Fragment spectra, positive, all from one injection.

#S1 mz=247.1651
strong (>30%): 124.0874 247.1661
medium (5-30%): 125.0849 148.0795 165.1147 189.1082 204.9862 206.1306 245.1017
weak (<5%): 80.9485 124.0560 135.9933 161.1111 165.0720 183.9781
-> Ion formula probably C12H19N6+. This scan alone may not settle the call. RT 14.5 min.
Fragment ions: 247.1661 C12H19N6+ precursor | 124.0874 C6H10N3+

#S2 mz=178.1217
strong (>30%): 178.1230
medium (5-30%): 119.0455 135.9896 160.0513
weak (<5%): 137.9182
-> The ion is C11H16NO+. This scan alone may not settle the call. RT 14.5 min.

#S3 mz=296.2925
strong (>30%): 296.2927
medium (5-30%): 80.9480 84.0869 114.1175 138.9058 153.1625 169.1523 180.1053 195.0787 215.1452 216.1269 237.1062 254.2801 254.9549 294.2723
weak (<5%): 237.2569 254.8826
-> Neutral losses: C2H2O to 254.2801. No confident formula. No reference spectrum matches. RT 14.6 min.

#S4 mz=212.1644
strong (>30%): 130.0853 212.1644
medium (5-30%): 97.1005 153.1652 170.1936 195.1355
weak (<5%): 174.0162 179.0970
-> Ion C12H22NO2+, likely [M+H]+ of C12H21NO2; structure open. RT 14.6 min.
Chance of each structure for C12H21NO2 [M+H]+: 1-cyclohexylpiperidine-2-carboxylic acid, O=C(O)C1CCCCN1C1CCCCC1: 19% | 1-(cyclohexylamino)cyclopentane-1-carboxylic acid, O=C(O)C1(NC2CCCCC2)CCCC1: 19% | cyclohexyl piperidine-2-carboxylate, O=C(OC1CCCCC1)C1CCCCN1: 5% | something else: 57%
Fragment ions: 212.1644 C12H22NO2+ precursor | 130.0853 C6H12NO2+ (loss of C6H10) | 97.1005 C7H13+

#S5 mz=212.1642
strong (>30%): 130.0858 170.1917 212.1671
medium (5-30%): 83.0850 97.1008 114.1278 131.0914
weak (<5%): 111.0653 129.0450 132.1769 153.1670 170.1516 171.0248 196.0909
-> No confident formula. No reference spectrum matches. RT 14.6 min.

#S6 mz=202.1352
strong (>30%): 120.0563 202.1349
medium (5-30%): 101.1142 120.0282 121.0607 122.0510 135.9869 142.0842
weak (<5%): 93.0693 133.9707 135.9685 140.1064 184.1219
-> The ion is C11H21ClN+. This scan alone may not settle the call. RT 14.6 min.
Fragment ions: 202.1349 C11H21ClN+ precursor | 120.0563 C5H11ClN+ (loss of C6H10)

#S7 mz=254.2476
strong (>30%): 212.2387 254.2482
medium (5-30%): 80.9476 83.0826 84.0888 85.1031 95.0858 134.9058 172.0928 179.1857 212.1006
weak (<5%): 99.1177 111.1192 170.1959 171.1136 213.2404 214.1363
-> Ion formula probably C16H32NO+. RT 14.6 min.

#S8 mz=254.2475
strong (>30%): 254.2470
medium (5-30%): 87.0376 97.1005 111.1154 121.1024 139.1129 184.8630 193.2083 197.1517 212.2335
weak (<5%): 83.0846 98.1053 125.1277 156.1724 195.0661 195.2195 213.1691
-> Ion formula probably C16H32NO+. RT 14.6 min.

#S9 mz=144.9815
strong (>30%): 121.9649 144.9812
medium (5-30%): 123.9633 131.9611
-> Likely inorganic or metal-containing ion. RT 14.6 min.

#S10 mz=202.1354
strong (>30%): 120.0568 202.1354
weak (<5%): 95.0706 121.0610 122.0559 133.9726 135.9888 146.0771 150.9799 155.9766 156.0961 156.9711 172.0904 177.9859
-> The ion is C11H21ClN+. This scan alone may not settle the call. RT 14.6 min.
Fragment ions: 202.1354 C11H21ClN+ precursor | 120.0568 C5H11ClN+ (loss of C6H10)

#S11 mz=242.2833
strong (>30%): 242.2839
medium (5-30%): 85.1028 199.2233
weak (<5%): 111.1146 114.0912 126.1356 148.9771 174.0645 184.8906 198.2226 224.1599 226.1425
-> Ion formula probably C16H36N+. RT 14.6 min.

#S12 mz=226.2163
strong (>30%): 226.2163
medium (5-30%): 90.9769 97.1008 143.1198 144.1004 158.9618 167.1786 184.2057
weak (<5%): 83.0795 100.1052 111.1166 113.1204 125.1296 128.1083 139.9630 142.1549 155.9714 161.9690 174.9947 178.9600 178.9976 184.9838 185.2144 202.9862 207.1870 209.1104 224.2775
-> The ion is C14H28NO+. This scan alone may not settle the call. RT 14.6 min.

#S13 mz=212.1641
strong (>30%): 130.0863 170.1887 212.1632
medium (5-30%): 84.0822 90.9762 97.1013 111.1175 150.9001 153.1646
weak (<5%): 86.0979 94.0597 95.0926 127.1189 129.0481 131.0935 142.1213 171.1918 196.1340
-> The ion is C12H22NO2+. This scan alone may not settle the call. RT 14.7 min.
Chance of each structure for C12H21NO2 [M+H]+: 1-cyclohexylpiperidine-2-carboxylic acid, O=C(O)C1CCCCN1C1CCCCC1: 22% | 1-(cyclohexylamino)cyclopentane-1-carboxylic acid, O=C(O)C1(NC2CCCCC2)CCCC1: 18% | cyclohexyl piperidine-2-carboxylate, O=C(OC1CCCCC1)C1CCCCN1: 4% | something else: 56%
Fragment ions: 212.1632 C12H22NO2+ precursor | 153.1646 C11H21+ (loss of CHNO2) | 130.0863 C6H12NO2+ (loss of C6H10) | 111.1175 C8H15+ | 97.1013 C7H13+

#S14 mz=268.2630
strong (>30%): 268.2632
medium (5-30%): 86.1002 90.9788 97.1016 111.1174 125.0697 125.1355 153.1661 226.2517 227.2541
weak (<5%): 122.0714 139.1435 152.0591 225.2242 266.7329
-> Ion formula probably C17H34NO+. RT 14.7 min.

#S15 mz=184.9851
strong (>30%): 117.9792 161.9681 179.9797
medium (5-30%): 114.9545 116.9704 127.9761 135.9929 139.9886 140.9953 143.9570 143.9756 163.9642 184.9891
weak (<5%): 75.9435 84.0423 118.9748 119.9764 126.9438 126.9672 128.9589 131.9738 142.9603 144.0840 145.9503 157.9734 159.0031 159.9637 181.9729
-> Likely inorganic or metal-containing ion. RT 14.7 min.

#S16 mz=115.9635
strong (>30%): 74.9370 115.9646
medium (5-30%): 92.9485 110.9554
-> Likely inorganic or metal-containing ion. RT 14.7 min.

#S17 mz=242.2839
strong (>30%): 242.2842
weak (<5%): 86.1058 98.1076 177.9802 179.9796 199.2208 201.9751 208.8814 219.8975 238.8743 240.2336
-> Ion formula probably C16H36N+. RT 14.7 min.

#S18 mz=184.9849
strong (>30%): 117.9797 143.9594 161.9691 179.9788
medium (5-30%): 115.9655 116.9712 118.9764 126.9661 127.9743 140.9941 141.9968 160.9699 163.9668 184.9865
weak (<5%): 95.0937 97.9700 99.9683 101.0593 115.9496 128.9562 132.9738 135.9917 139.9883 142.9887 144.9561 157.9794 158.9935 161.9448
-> Likely inorganic or metal-containing ion. RT 14.7 min.

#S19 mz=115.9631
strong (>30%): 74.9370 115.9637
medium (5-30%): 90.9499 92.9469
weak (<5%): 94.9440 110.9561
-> Likely inorganic or metal-containing ion. RT 14.7 min.

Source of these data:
Instrument: maXis
Run details: run type: blank
Data set: CalTech murine model autism study
Repository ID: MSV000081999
